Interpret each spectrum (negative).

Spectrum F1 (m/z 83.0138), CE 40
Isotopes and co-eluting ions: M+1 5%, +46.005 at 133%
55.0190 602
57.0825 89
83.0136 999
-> Tentative composition C4H3O2-. May be an in-source fragment. It comes off at 1.7 min.
Fragment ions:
- m/z 83.0136 C4H3O2- (precursor)
- m/z 55.0190 C3H3O-

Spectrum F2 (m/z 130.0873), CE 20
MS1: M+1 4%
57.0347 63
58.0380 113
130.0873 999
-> Tentative composition C6H12NO2-. It comes off at 1.7 min.

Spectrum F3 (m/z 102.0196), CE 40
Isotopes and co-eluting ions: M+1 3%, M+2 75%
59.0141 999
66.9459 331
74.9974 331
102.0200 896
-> Ion C3H4NO3-, likely [M-H]- of C3H5NO3; structure open. It comes off at 1.7 min.
Fragment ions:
- m/z 102.0200 C3H4NO3- (precursor)
- m/z 59.0141 C2H3O2-

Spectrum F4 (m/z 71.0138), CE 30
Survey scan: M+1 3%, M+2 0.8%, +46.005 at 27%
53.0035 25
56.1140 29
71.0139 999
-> The ion is C3H3O2-. May be an in-source fragment. It comes off at 1.7 min.

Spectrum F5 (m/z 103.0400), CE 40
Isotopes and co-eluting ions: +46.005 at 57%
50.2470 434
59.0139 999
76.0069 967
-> The ion is C4H7O3-. A better scan would help confirm this. It comes off at 1.7 min.

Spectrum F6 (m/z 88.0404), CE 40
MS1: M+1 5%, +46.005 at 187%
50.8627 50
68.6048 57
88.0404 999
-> The ion is C3H6NO2-. A better scan would help confirm this. It comes off at 1.7 min.

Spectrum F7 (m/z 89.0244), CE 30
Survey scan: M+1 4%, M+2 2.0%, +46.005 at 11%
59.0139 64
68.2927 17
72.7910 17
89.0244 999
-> Ion C3H5O3-, likely [M-H]- of C3H6O3; structure open. A better scan would help confirm this. It comes off at 1.8 min.
Fragment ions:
- m/z 89.0244 C3H5O3- (precursor)
- m/z 59.0139 C2H3O2-
Structure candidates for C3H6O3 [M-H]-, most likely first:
- cyclopropane-1,1,2-triol, OC1CC1(O)O: 0.25
- Dihydroxyacetone, O=C(CO)CO: 0.12
- 3-(hydroxymethyl)oxiran-2-ol, OCC1OC1O: 0.11
- not listed: 0.52

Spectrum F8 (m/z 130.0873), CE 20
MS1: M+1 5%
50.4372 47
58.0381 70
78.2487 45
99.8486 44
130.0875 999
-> Tentative composition C6H12NO2-. A better scan would help confirm this. It comes off at 1.8 min.

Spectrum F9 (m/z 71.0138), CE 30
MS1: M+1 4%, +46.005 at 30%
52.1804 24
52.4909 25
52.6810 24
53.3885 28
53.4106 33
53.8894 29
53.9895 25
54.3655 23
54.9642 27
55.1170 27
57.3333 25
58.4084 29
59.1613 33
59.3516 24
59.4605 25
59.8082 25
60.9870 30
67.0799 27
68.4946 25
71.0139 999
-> The ion is C3H3O2-. Another ion of the same compound would help confirm this. It comes off at 1.8 min.

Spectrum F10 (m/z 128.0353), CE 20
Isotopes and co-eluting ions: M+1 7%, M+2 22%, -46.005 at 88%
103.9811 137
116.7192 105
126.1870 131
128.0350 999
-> The ion is C5H6NO3-. A better scan would help confirm this. It comes off at 1.8 min.

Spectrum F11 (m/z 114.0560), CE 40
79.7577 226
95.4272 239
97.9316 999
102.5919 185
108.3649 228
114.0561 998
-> Tentative composition C5H8NO2-. A better scan would help confirm this. Much of the strong signal is not assigned to this ion. It comes off at 1.8 min.

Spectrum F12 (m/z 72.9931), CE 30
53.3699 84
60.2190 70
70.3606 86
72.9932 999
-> Tentative composition C2HO3-. May be an in-source fragment. The spectrum may be mixed. It comes off at 1.8 min.

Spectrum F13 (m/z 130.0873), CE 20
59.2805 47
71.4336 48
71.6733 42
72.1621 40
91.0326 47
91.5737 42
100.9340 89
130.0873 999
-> Tentative composition C6H12NO2-. A better scan would help confirm this. It comes off at 1.8 min.

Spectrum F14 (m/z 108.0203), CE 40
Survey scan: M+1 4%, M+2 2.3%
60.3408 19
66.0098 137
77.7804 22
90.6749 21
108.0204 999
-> Ion C4H2N3O-, likely [M-H]- of C4H3N3O; structure open. A better scan would help confirm this. It comes off at 1.8 min.

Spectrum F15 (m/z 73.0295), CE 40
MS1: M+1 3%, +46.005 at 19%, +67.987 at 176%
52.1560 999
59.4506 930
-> The ion is C3H5O2-. May be an in-source fragment. Much of the strong signal is not assigned to this ion. It comes off at 1.9 min.

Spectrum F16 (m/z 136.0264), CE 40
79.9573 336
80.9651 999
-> The ion is C4H2N5O-. A better scan would help confirm this. Much of the strong signal is not assigned to this ion. The spectrum may be mixed. It comes off at 1.9 min.

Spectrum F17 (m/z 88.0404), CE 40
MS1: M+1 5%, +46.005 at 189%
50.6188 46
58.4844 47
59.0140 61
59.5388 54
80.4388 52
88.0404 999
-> The ion is C3H6NO2-. A better scan would help confirm this. It comes off at 1.9 min.

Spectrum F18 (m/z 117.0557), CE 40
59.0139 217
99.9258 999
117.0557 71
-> The ion is C5H9O3-. The spectrum may be mixed. It comes off at 1.9 min.

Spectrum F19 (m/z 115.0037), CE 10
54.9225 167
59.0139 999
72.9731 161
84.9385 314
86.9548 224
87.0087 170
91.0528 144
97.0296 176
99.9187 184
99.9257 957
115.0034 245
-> Ion C4H3O4-, likely [M-H]- of C4H4O4; structure open. The spectrum may be mixed. It comes off at 1.9 min.

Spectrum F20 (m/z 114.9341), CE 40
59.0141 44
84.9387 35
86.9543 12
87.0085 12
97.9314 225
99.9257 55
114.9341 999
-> No annotation. It comes off at 1.9 min.

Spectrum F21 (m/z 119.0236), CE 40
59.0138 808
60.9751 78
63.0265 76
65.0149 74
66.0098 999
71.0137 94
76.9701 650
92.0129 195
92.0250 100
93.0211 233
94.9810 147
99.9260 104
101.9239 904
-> Low-mass fragments fit 71.0137 C3H3O2-, 59.0138 C2H3O2-. The spectrum may be mixed. It comes off at 1.9 min.

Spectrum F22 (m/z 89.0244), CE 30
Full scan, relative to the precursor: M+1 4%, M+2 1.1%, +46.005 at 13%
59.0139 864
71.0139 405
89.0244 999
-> [M-H]- of C3H6O3; a weak lead is Glyceraldehyde, O=CC(O)CO or something close to it. It comes off at 1.9 min.
Fragment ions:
- m/z 89.0244 C3H5O3- (precursor)
- m/z 71.0139 C3H3O2-
- m/z 59.0139 C2H3O2-
Structure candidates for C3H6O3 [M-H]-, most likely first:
- Lactic acid, CC(O)C(=O)O: 0.30
- Glyceraldehyde, O=CC(O)CO: 0.23
- not listed: 0.47

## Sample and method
MS platform: Thermo Orbitrap Exploris 120
Run type: pooled QC
Run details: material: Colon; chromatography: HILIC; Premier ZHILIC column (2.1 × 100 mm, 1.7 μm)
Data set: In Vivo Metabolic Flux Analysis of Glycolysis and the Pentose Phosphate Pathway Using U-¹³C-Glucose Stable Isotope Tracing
